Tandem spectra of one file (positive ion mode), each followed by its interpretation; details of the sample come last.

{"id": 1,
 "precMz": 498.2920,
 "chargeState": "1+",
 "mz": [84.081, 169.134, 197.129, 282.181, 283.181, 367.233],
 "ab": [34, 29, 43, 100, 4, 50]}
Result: By mass alone: 169.134 C9H17N2O+, 84.081 C5H10N+. Commonly read as 84.081 (lysine or pipecolate immonium), though other structures fit. Ranked ion formulas (unconfirmed): C23H40N5O7+ 0.45. RT 0.6 min.

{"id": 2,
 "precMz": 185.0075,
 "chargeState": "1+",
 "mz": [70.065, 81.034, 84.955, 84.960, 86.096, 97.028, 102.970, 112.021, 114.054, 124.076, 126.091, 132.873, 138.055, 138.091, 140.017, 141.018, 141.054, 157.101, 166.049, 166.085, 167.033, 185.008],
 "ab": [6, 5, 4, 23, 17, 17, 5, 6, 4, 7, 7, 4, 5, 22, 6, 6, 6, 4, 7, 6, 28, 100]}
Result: Losses from the precursor: CO2 to 141.018. By mass alone: 97.028 C5H5O2+, 81.034 C5H5O+. RT 0.8 min.

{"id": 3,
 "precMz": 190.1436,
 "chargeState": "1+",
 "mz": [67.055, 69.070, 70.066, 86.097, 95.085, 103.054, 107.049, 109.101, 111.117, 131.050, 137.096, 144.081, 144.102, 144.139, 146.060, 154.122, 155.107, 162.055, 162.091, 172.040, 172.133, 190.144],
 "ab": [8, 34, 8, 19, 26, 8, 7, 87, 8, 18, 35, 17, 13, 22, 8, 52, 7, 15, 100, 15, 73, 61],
 "ann": ["C5H7+", "C5H9+", "C4H8N+", "C5H12N+", "C7H11+", "C8H7+", "", "C8H13+", "C8H15+", "", "C9H13O+", "", "C7H14NO2+", "C8H18NO+", "", "C9H16NO+", "C9H15O2+", "", "", "", "C9H18NO2+", "C9H20NO3+ precursor"]}
Result: Likely formula C9H19NO3 ([M+H]+, ion C9H20NO3+). Estimated probability 0.80. RT 0.5 min.

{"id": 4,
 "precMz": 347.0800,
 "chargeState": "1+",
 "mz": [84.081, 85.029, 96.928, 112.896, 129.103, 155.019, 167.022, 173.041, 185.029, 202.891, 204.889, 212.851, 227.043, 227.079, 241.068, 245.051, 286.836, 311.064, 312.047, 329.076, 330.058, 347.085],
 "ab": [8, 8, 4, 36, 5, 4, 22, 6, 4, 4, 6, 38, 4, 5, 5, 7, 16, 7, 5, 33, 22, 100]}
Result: By mass alone: 129.103 C6H13N2O+, 85.029 C4H5O2+, 84.081 C5H10N+. Commonly read as 84.081 (lysine or pipecolate immonium), though other structures fit. RT 0.3 min.

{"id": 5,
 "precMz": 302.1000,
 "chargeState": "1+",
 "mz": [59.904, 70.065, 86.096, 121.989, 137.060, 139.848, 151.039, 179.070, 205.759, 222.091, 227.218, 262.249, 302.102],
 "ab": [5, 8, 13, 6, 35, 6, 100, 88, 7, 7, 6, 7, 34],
 "ann": ["", "C4H8N+", "C5H12N+", "", "C8H9O2+", "", "C8H7O3+", "C10H11O3+", "", "", "", "", "C14H17NNaO5+ precursor"]}
Result: Ion formula probably C14H17NNaO5+. This ion alone may not settle the call. Estimated probability 0.67. RT 0.9 min.

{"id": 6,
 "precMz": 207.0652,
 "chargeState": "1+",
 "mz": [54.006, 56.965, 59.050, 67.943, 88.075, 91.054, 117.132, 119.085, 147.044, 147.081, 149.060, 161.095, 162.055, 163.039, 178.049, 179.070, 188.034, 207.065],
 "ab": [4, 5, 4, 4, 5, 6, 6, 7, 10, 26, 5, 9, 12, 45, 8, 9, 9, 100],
 "ann": ["", "", "C3H7O+", "", "", "C7H7+", "", "C9H11+", "C9H7O2+", "", "C9H9O2+", "", "", "C9H7O3+", "", "C10H11O3+", "", "C11H11O4+ precursor"]}
Result: Ion formula probably C11H11O4+. Estimated probability 0.76. RT 1.1 min.

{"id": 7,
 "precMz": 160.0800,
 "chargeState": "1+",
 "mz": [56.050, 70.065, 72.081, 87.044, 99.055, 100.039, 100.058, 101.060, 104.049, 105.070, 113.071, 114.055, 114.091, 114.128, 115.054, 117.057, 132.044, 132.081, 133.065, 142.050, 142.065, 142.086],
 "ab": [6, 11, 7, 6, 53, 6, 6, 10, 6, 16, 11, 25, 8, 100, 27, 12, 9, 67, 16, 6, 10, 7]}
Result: By mass alone: 114.091 C6H12NO+, 72.081 C4H10N+, 70.065 C4H8N+, 56.050 C3H6N+. RT 0.4 min.

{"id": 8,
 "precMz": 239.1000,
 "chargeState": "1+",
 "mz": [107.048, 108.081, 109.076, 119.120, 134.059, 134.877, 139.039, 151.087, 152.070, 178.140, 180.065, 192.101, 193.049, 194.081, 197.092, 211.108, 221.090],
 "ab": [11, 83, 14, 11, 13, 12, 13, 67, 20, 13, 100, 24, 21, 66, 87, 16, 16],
 "ann": ["C7H7O+", "C7H10N+", "C6H9N2+", "", "C8H8NO+", "", "C7H7O3+", "C8H11N2O+", "C8H10NO2+", "", "C9H10NO3+", "", "", "", "C9H13N2O3+", "", "C9H14N2NaO3+"]}
Result: Tentatively 2,5-Bis(acetylamino)pentanoic acid, CC(=O)NCCCC(NC(C)=O)C(=O)O or a related isomer (C9H16N2O4, [M+Na]+). Likely class: Carboxylic acids and derivatives. Estimated probability 0.55. RT 0.7 min.
Ranked candidates for C9H16N2O4 [M+Na]+: 2,5-Bis(acetylamino)pentanoic acid, CC(=O)NCCCC(NC(C)=O)C(=O)O: 0.33; other: 0.67

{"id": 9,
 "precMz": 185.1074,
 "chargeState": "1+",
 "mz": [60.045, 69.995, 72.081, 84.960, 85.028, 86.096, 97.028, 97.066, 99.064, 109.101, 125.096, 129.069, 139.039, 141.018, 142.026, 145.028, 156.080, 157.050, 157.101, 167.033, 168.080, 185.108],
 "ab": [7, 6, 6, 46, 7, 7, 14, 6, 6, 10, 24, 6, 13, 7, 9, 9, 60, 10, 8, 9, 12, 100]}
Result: Ion formula probably C12H13N2+. RT 1.1 min.

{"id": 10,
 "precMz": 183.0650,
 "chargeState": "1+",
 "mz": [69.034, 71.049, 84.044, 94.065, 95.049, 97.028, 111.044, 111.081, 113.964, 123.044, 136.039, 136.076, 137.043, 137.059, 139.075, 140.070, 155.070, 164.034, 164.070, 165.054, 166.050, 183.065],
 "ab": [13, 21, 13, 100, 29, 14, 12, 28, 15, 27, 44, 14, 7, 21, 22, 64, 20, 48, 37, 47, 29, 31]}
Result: Ion formula C9H11O4+; adduct and structure open. Much of the strong signal is not assigned to this ion. RT 0.6 min.

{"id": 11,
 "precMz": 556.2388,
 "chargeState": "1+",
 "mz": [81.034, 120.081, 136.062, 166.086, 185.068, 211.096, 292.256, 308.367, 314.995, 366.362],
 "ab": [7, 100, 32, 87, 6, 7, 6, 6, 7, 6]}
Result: By mass alone: 136.062 C5H6N5+, 120.081 C8H10N+, 81.034 C5H5O+. Commonly read as 136.062 (protonated adenine), 120.081 (phenylalanine immonium), though other structures fit. RT 0.5 min.

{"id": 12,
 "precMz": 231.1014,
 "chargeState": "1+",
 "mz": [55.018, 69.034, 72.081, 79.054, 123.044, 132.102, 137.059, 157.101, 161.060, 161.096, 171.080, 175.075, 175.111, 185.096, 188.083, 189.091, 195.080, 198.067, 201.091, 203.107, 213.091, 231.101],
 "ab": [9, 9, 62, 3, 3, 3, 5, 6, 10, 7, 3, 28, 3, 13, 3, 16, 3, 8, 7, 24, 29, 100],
 "ann": ["C3H3O+", "C4H5O+", "", "C6H7+", "C7H7O2+", "", "C8H9O2+", "C12H13+", "C10H9O2+", "C11H13O+", "C12H11O+", "C11H11O2+", "C12H15O+", "C13H13O+", "", "C12H13O2+", "C14H11O+", "C13H10O2+•", "C13H13O2+", "C13H15O2+", "C14H13O2+", "C14H15O3+ precursor"]}
Result: Ion formula C14H15O3+; adduct and structure open. Estimated probability 0.97. RT 1.1 min.

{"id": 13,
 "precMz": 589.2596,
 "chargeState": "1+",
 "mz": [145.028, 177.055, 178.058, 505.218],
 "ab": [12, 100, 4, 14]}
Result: Ranked ion formulas (unconfirmed): C26H41N2O13+ 0.38. RT 0.6 min.

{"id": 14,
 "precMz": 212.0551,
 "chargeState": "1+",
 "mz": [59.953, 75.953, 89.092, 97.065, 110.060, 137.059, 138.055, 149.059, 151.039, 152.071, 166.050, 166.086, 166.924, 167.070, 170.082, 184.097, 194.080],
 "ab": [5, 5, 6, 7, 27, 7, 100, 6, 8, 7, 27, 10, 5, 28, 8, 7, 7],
 "ann": ["", "", "", "C6H9O+", "C6H8NO+", "C8H9O2+", "C7H8NO2+", "", "C8H7O3+", "", "C8H8NO3+", "", "", "", "", "", ""]}
Result: Likely formula C9H9NO5 ([M+H]+, ion C9H10NO5+). Likely class: Carboxylic acids and derivatives. Estimated probability 0.80. RT 1.0 min.
Ranked candidates for C9H9NO5 [M+H]+: DIMBOA, COc1ccc2c(c1)OC(O)C(=O)N2O: 0.22; 4-(furan-2-yl)-5-oxomorpholine-2-carboxylic acid, O=C(O)C1CN(c2ccco2)C(=O)CO1: 0.08; other: 0.70

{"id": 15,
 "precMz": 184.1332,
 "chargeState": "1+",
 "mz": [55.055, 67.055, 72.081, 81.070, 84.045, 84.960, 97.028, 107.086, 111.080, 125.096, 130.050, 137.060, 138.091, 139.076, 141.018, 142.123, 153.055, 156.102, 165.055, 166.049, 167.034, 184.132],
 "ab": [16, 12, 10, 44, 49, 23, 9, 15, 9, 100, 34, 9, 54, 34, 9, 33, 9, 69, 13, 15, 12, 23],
 "ann": ["C4H7+", "C5H7+", "C4H10N+", "C6H9+", "C4H6NO+", "", "C5H5O2+", "C8H11+", "C7H11O+", "C8H13O+", "", "", "C8H12NO+", "C8H11O2+", "", "C8H16NO+", "", "C8H14NO2+", "", "", "", "C10H18NO2+ precursor"]}
Result: Likely formula C10H17NO2 ([M+H]+, ion C10H18NO2+). Estimated probability 0.73. RT 1.0 min.

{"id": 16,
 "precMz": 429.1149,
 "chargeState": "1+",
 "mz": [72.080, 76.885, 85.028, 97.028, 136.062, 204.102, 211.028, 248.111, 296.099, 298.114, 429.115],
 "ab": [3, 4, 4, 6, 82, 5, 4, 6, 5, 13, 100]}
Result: By mass alone: 136.062 C5H6N5+, 97.028 C5H5O2+. Commonly read as 136.062 (protonated adenine), though other structures fit. RT 0.5 min.

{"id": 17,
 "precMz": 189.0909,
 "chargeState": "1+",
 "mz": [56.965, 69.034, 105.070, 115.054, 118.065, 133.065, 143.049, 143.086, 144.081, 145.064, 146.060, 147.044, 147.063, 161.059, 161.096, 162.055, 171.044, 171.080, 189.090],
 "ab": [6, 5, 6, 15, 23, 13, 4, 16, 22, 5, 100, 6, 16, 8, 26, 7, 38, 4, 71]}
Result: Ion formula probably C12H13O2+. Much of the strong signal is not assigned to this ion. RT 1.2 min.

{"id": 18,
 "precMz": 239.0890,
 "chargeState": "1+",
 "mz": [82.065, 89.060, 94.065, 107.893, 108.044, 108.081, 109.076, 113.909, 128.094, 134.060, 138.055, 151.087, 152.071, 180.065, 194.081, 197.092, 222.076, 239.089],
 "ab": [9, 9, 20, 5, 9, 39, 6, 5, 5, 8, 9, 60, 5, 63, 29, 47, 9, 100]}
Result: By mass alone: 109.076 C6H9N2+, 108.081 C7H10N+, 108.044 C6H6NO+, 94.065 C6H8N+, 89.060 C4H9O2+, 82.065 C5H8N+. RT 0.8 min.

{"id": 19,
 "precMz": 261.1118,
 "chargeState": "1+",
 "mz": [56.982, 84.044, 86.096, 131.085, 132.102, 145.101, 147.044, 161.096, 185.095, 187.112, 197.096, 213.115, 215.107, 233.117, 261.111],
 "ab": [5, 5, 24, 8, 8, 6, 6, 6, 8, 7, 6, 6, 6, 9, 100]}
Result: Losses from the precursor: CO to 233.117, CH2O2 to 215.107, CH2O2 + H2O to 197.096, C2H2O3 to 187.112. By mass alone: 145.101 C11H13+, 132.102 C6H14NO2+, 131.085 C10H11+, 86.096 C5H12N+, 84.044 C4H6NO+. Commonly read as 86.096 (leucine or isoleucine immonium), 84.044 (glutamate or glutamine fragment), though other structures fit. RT 1.1 min.

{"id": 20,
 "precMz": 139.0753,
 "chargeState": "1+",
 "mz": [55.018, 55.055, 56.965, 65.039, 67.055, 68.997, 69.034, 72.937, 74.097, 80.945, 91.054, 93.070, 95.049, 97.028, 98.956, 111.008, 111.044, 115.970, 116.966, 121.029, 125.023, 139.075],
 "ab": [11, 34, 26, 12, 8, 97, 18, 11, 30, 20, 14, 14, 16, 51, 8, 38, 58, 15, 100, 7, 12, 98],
 "ann": ["C3H3O+", "C4H7+", "", "C5H5+", "C5H7+", "C3HO2+", "C4H5O+", "", "", "", "C7H7+", "C7H9+", "C6H7O+", "C5H5O2+", "", "", "C6H7O2+", "", "", "", "", "C8H11O2+ precursor"]}
Result: Ion formula C8H11O2+; adduct and structure open. Estimated probability 1.00. RT 1.2 min.

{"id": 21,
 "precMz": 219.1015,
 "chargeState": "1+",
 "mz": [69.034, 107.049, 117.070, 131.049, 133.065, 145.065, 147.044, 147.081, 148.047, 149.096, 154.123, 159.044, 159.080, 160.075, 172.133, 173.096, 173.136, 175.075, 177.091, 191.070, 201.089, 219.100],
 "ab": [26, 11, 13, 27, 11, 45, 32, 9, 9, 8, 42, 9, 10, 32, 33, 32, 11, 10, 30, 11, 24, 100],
 "ann": ["C4H5O+", "C7H7O+", "C9H9+", "C9H7O+", "C9H9O+", "C10H9O+", "C9H7O2+", "C10H11O+", "", "C10H13O+", "", "C10H7O2+", "C11H11O+", "", "", "C12H13O+", "", "C11H11O2+", "C11H13O2+", "C11H11O3+", "", "C13H15O3+ precursor"]}
Result: Likely formula C13H14O3 ([M+H]+, ion C13H15O3+). Estimated probability 0.75. RT 1.1 min.
Ranked candidates for C13H14O3 [M+H]+: Eupatoriochromene, CC(=O)c1cc2c(cc1O)OC(C)(C)C=C2: 0.22; CC(=O)c1ccc2c(c1O)C=CC(C)(C)O2: 0.03; other: 0.75

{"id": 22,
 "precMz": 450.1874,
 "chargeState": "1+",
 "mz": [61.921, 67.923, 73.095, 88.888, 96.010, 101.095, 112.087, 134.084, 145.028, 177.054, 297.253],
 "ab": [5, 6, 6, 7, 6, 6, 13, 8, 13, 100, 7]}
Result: By mass alone: 112.087 C5H10N3+. Ranked ion formulas (unconfirmed): C22H32N3O3S2+ 0.13. RT 0.8 min.

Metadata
Source given for the study: C57BL/6N
Acquired on: Q Exactive
Latitude and longitude as deposited: 42.06 N, 87.67 W
Extract: methanol-water (1:1)
Method: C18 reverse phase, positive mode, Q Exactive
Time: post stress
Material: rodent bedding
Dataset: ONR Primary - Stool
MassIVE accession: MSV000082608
